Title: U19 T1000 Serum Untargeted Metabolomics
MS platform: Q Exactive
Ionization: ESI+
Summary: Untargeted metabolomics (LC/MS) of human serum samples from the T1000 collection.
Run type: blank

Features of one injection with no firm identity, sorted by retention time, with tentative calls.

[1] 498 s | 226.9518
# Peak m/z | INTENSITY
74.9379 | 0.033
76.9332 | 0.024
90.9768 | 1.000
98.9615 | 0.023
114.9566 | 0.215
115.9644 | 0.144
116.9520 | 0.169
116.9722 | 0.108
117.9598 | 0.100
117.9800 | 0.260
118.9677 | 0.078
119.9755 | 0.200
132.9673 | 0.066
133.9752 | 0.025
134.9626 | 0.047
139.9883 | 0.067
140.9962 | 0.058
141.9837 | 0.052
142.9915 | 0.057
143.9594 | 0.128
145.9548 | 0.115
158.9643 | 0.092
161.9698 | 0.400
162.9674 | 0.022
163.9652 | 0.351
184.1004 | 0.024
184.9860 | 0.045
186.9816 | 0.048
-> Reads as inorganic or metal-containing ion. Estimated probability 0.80.

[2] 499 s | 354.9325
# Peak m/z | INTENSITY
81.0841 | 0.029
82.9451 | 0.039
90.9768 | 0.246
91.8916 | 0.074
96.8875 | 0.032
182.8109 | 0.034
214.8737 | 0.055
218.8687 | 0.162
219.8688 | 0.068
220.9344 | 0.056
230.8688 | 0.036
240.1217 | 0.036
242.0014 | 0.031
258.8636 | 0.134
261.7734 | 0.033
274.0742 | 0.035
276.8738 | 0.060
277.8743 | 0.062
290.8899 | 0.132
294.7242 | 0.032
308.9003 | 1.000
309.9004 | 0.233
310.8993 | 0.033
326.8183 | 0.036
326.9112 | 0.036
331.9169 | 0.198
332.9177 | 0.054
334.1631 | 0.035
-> Reads as inorganic or metal-containing ion. Estimated probability 0.80.

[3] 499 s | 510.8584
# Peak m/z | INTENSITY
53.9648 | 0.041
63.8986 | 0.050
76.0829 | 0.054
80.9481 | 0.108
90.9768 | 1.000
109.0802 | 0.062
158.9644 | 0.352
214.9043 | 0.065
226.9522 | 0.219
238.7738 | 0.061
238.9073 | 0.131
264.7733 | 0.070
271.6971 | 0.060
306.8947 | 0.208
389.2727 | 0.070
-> Reads as inorganic or metal-containing ion. Estimated probability 0.80.

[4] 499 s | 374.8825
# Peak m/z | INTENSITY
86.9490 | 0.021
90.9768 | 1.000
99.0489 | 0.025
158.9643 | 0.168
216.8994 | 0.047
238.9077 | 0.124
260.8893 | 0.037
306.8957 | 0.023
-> Reads as inorganic or metal-containing ion. Estimated probability 0.80.

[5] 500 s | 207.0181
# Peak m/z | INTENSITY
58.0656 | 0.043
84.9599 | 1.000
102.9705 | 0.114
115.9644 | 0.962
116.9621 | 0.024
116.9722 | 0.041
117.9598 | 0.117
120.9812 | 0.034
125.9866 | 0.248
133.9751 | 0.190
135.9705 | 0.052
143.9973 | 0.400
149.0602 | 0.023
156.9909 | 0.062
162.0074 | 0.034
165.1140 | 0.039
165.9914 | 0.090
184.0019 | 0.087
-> Reads as inorganic or metal-containing ion. Estimated probability 0.80.

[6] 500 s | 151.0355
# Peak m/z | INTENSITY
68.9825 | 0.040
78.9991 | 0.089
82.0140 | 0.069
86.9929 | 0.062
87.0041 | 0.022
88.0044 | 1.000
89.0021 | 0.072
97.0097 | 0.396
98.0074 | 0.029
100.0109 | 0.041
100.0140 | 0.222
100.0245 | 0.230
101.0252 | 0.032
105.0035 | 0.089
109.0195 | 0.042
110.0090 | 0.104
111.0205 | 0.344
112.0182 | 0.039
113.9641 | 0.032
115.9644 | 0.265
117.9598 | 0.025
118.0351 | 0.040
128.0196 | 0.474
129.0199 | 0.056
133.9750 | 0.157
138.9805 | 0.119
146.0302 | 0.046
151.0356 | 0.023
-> Reads as magnesium adduct ion (MgC5H7N2O2+). This scan alone may not settle the call. Estimated probability 0.77.

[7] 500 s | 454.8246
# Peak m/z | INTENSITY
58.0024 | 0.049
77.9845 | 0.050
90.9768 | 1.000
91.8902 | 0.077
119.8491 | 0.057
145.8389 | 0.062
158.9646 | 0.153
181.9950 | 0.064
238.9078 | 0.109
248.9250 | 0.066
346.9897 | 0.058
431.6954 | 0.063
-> Reads as inorganic or metal-containing ion. Estimated probability 0.80.

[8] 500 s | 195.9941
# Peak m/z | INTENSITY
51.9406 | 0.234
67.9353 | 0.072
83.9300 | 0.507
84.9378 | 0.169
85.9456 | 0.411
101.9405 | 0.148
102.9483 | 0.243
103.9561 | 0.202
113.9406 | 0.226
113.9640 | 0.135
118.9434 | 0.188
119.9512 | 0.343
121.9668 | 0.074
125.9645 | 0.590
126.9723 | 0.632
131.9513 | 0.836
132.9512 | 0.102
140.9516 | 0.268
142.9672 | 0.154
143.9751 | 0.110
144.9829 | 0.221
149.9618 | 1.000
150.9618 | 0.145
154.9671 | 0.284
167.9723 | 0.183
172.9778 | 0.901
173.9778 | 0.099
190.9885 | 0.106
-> Reads as inorganic or metal-containing ion. Estimated probability 0.80.

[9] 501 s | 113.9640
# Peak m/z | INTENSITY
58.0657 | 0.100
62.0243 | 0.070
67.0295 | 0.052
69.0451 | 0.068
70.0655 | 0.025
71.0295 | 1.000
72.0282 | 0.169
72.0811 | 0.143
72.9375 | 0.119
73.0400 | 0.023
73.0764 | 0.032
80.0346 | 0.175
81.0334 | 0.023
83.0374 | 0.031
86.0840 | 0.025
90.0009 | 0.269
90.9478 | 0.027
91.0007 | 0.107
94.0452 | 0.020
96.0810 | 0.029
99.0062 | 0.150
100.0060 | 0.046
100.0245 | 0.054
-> No annotation.

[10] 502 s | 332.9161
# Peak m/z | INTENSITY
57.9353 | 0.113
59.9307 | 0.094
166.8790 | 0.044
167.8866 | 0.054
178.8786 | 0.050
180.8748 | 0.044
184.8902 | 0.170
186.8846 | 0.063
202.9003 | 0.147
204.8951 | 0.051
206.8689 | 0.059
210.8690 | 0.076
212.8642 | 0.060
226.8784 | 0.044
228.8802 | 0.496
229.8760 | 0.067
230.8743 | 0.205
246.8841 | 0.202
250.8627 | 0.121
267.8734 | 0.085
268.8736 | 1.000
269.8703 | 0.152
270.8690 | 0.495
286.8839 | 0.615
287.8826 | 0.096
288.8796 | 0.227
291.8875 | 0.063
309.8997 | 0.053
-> Reads as inorganic or metal-containing ion. Estimated probability 0.80.

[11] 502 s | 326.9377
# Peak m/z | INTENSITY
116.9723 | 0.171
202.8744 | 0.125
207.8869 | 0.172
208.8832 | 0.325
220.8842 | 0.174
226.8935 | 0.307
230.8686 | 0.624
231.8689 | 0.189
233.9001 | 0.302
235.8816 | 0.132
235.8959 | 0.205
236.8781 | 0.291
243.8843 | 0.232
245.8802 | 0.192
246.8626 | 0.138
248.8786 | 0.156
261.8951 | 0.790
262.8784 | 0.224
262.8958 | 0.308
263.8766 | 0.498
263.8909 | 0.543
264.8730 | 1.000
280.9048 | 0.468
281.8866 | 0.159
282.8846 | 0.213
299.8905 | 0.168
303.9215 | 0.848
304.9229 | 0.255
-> Reads as inorganic or metal-containing ion. Estimated probability 0.80.

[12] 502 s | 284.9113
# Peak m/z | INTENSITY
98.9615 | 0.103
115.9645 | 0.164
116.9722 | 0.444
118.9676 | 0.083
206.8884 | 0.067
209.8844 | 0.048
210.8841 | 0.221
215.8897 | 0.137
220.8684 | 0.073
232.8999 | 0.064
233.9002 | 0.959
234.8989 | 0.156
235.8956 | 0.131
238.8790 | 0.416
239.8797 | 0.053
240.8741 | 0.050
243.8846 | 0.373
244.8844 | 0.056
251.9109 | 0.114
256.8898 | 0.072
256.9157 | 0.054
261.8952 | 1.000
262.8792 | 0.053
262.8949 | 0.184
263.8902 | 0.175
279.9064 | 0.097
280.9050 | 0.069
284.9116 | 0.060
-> Reads as inorganic or metal-containing ion. Estimated probability 0.80.

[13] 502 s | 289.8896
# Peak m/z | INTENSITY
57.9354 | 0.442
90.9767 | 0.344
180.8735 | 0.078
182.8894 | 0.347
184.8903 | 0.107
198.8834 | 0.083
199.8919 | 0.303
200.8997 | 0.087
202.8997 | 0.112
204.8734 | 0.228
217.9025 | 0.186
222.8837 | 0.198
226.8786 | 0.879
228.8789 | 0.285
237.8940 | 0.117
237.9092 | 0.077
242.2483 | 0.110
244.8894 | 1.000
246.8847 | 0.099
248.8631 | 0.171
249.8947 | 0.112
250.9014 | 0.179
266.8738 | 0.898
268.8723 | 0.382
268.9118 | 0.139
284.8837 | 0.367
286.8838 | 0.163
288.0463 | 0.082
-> Reads as inorganic or metal-containing ion. Estimated probability 0.80.

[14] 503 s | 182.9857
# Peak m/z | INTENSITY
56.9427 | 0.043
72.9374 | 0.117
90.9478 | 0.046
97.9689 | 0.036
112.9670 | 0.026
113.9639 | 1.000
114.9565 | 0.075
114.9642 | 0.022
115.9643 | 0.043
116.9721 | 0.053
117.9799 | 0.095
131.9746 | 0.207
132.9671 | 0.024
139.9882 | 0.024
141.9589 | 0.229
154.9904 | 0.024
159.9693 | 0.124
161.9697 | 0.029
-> Reads as inorganic or metal-containing ion. Estimated probability 0.80.

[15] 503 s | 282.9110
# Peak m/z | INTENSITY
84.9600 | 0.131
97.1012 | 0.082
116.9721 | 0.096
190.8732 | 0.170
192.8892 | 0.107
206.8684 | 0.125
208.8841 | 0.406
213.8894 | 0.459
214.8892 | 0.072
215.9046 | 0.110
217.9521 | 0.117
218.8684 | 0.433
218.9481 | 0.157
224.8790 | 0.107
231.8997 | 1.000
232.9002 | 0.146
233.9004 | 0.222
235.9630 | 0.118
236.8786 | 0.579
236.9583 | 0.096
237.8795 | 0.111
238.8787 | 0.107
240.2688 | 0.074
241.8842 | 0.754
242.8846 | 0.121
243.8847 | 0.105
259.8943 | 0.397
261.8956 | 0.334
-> Reads as inorganic or metal-containing ion. Estimated probability 0.80.

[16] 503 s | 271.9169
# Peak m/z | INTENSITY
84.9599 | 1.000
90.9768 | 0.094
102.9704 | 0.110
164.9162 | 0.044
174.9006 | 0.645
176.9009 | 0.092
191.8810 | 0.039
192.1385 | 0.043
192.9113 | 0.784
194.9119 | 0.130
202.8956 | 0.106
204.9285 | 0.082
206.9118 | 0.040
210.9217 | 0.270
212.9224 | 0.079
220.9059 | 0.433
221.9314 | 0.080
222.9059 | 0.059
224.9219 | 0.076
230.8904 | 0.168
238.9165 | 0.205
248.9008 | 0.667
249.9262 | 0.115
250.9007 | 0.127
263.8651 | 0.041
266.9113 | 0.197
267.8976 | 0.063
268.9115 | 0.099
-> Reads as inorganic or metal-containing ion. Estimated probability 0.80.

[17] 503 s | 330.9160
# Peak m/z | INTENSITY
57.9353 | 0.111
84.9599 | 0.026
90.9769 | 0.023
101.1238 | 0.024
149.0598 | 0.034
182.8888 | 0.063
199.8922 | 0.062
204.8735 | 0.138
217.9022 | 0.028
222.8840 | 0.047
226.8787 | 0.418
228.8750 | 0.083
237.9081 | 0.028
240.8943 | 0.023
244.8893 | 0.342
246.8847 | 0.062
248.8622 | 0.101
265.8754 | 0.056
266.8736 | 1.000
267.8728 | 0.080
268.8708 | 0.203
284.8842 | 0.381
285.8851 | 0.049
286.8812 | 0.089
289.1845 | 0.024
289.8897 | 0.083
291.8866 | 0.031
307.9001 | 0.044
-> Reads as inorganic or metal-containing ion. Estimated probability 0.80.

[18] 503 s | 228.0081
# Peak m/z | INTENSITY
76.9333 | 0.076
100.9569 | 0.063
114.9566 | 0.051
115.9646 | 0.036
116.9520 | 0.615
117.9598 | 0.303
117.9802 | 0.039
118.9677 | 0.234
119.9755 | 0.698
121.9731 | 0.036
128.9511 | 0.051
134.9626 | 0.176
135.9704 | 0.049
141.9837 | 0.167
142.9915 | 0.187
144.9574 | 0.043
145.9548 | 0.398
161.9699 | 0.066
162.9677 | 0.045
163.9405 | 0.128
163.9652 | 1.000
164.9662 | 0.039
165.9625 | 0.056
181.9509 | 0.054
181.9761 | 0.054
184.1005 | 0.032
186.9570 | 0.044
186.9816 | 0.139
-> Reads as inorganic or metal-containing ion. Estimated probability 0.80.

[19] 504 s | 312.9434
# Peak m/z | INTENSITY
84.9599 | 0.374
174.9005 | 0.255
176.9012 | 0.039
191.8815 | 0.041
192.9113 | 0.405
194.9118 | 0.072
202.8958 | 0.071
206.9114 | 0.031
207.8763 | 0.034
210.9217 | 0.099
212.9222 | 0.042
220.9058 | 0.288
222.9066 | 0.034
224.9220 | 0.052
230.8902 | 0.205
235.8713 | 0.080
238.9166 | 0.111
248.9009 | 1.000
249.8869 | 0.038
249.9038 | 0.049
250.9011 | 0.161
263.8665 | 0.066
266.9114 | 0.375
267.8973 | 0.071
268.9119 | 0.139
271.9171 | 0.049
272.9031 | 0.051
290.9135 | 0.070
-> Reads as inorganic or metal-containing ion. Estimated probability 0.80.
